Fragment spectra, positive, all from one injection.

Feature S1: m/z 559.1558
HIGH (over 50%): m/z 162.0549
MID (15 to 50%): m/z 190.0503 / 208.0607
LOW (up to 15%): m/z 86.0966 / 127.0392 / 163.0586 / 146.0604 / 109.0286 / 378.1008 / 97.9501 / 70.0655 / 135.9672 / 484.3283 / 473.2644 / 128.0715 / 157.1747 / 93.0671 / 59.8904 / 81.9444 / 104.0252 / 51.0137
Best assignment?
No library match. Candidate ion formulas, none certain: C26H27N2O12+ 0.19. By mass alone: 127.0392 C6H7O3+, 86.0966 C5H12N+. It comes off at 2.8 min.

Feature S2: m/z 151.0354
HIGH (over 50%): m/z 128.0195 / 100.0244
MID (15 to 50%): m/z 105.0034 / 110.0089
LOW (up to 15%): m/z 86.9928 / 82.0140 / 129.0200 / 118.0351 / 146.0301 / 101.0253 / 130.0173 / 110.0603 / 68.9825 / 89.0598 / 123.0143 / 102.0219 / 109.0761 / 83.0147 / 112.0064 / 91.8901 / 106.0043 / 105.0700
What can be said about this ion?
Reads as magnesium adduct ion (MgC5H7N2O2+). (p = 0.79). It comes off at 2.9 min.

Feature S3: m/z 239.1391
HIGH (over 50%): m/z 134.0967 [C9H12N+]
MID (15 to 50%): m/z 197.1289 [C10H17N2O2+ loss of C2H2O]
LOW (up to 15%): m/z 239.1391 [precursor] / 135.1002 / 89.0597 / 84.0809 [C5H10N+] / 130.0868 [C6H12NO2+] / 198.1321 / 164.0708 / 176.1077 / 133.0862 / 73.0287 / 107.0854 / 120.0810 / 135.1168 / 195.1230 / 161.1571 / 99.0835 / 152.1633 / 195.1946 / 100.1119 / 91.8896
What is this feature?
Best ion formula, uncertain: C12H19N2O3+. Class: Carboxylic acids and derivatives. (p = 0.72). It comes off at 2.9 min.
Candidates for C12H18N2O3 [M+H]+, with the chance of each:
CC(=O)NC(CCCCn1cccc1)C(=O)O (in silico), p=0.17
none of these, p=0.83

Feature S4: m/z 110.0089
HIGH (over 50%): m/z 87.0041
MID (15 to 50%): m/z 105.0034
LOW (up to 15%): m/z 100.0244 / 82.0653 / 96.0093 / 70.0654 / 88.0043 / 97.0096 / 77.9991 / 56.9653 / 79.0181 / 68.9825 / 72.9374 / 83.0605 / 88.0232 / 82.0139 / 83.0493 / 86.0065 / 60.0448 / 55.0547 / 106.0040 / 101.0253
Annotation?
Reads as magnesium adduct ion (MgC3H4NO2+). (p = 0.94). It comes off at 2.9 min.

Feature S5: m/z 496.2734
HIGH (over 50%): m/z 126.0223 [C2H8NO3S+]
MID (15 to 50%): m/z 177.0549 [C10H9O3+]
LOW (up to 15%): m/z 335.2375 [C24H31O+] / 234.1126 [C13H16NO3+] / 159.1171 [C12H15+] / 322.2121 / 147.1171 [C11H15+] / 177.1278 [C12H17O+] / 145.0288 [C9H5O2+] / 72.0812 [C4H10N+] / 317.2261 [C24H29+] / 353.2469 [C24H33O2+] / 208.0637 [C7H14NO4S+] / 145.1014 [C11H13+] / 70.0654 [C4H8N+] / 305.2263 [C23H29+] / 86.0966 [C5H12N+] / 323.2367 [C23H31O+] / 108.0116 [C2H6NO2S+] / 133.1015 [C10H13+] / 95.0856 [C7H11+] / 473.9134
What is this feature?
C26H42NO6S+; most likely C26H41NO6S as [M+H]+. No structure assigned. Class: Steroids and steroid derivatives. (p = 0.70). It comes off at 2.9 min.
Candidates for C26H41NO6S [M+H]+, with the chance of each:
CC(CCC(=O)NCCS(=O)(=O)O)C1CCC2C3CCC4CC(=O)CCC4(C)C3=CC(O)C12C (in silico), p=0.04
CC(CCC(=O)NCCS(=O)(=O)O)C1CCC2C3C(=O)CC4CC(=O)CCC4(C)C3CCC12C (in silico), p=0.03
CC(CCC(=O)NCCS(=O)(=O)O)C1CCC2C3CC(=O)C4CC(=O)CCC4(C)C3CCC12C (in silico), p=0.03
none of these, p=0.90

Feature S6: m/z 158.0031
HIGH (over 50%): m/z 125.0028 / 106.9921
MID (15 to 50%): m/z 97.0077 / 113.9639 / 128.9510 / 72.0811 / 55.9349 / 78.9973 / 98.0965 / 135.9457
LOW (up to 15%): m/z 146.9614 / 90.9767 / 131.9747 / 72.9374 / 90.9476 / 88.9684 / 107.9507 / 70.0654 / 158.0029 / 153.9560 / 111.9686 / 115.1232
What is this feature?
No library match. No formula scored well. It comes off at 2.9 min.

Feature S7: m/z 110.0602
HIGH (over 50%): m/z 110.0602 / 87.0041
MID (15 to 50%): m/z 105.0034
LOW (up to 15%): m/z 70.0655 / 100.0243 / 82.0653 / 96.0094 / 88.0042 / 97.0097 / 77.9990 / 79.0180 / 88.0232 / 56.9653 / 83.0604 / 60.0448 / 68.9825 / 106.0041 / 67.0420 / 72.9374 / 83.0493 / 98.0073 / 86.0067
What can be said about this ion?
Best ion formula, uncertain: C6H8NO+. The call may need more than this one scan. Some main peaks are unassigned, so the spectrum may be mixed. It comes off at 3.0 min.

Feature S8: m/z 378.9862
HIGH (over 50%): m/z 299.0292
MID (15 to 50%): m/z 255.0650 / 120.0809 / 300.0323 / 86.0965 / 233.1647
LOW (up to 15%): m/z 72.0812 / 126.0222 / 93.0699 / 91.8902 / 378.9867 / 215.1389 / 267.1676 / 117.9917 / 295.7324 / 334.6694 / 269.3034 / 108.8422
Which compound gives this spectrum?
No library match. No formula scored well. Mass differences fit SO3 to 299.0292. By mass alone: 120.0809 C8H10N+, 93.0699 C7H9+, 86.0965 C5H12N+, 72.0812 C4H10N+. Possible markers: 120.0809 (phenylalanine immonium), 86.0965 (leucine or isoleucine immonium). It comes off at 3.0 min.

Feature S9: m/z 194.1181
HIGH (over 50%): m/z 135.1172 [C10H15+ loss of CHNO2] / 194.1182 [precursor]
MID (15 to 50%): m/z 177.1641 / 89.0598 / 135.0446 [C8H7O2+ loss of C3H9N] / 121.1014 [C9H13+ loss of C2H3NO2] / 95.0856 [C7H11+ loss of C4H5NO2] / 107.0856 [C8H11+ loss of C3H5NO2] / 58.0656 [C3H8N+] / 149.9617
LOW (up to 15%): m/z 81.0702 [C6H9+] / 136.1207 / 131.9513 / 126.9723 / 149.0602 [C9H9O2+ loss of C2H7N] / 133.0863 / 130.0173 / 69.0702 [C5H9+] / 172.9778 / 93.0701 [C7H9+] / 170.9733 / 177.0554
Identity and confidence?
Best ion formula, uncertain: C11H16NO2+. This scan alone may not settle the call. (p = 0.71). It comes off at 3.0 min.

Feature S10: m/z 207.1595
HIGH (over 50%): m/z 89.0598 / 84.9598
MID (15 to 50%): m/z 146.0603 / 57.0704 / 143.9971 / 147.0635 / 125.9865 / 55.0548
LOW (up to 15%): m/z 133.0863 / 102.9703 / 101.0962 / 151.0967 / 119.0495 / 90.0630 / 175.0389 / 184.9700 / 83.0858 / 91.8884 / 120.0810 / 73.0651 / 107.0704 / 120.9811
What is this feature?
[M+H]+ of C10H22O4, probably Triethylene glycol monobutyl ether, CCCCOCCOCCOCCO. Some main peaks are unassigned, so the spectrum may be mixed. It comes off at 3.0 min.

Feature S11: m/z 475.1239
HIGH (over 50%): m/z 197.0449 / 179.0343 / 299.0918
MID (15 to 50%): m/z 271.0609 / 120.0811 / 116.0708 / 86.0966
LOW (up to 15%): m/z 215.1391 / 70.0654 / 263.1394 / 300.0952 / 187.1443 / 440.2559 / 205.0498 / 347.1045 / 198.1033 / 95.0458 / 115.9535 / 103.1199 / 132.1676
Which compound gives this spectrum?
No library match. No formula scored well. Mass differences fit C6H8O6 to 299.0918. By mass alone: 120.0811 C8H10N+, 116.0708 C5H10NO2+, 86.0966 C5H12N+, 70.0654 C4H8N+. Possible markers: 120.0811 (phenylalanine immonium), 86.0966 (leucine or isoleucine immonium). It comes off at 3.0 min.

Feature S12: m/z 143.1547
HIGH (over 50%): m/z 114.1154 / 100.1121 [C6H14N+ loss of C2H5N]
MID (15 to 50%): m/z 84.9598 / 72.0811 [C4H10N+ loss of C4H9N] / 120.0238
LOW (up to 15%): m/z 143.1546 [precursor] / 85.0762 [C4H9N2+ loss of C4H10] / 102.9704 / 115.1187 / 121.9664 / 101.1155 / 98.0965 / 98.0602 / 97.0078 / 122.0197 / 79.0182 / 86.0965 / 55.0547 / 113.1075 / 70.0655 / 58.0656 / 120.9811
Which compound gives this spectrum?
C8H19N2+; most likely C8H18N2 as [M+H]+. No structure assigned. (p = 0.74). It comes off at 3.0 min.

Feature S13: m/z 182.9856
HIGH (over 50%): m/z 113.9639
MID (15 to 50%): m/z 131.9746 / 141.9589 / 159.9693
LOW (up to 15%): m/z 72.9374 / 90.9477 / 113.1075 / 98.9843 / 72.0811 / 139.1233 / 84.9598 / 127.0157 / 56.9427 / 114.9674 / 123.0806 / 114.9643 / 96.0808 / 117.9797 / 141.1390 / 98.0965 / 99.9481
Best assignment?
Likely inorganic or metal-containing ion. (p = 0.80). It comes off at 3.1 min.

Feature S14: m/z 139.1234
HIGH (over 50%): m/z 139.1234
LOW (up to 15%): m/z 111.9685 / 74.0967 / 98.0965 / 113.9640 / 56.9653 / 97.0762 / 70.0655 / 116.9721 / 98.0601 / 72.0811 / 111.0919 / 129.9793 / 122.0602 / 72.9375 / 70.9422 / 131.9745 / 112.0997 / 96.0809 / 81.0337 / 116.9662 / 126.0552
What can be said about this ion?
Best ion formula, uncertain: C8H15N2+. The call may need more than this one scan. It comes off at 3.1 min.

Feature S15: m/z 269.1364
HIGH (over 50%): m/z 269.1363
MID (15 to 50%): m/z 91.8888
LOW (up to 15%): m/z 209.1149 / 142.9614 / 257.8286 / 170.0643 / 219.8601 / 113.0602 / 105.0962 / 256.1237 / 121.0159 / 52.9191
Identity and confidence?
Best ion formula, uncertain: C12H22NaO5+. This scan alone may not settle the call. It comes off at 3.1 min.

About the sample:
Species: Mus musculus
Instrument: Q Exactive
Treatment: mono-colonized with Akkermansia muciniphila
Material: feces
Dataset: Mono-Colonized GF Reporter Mice
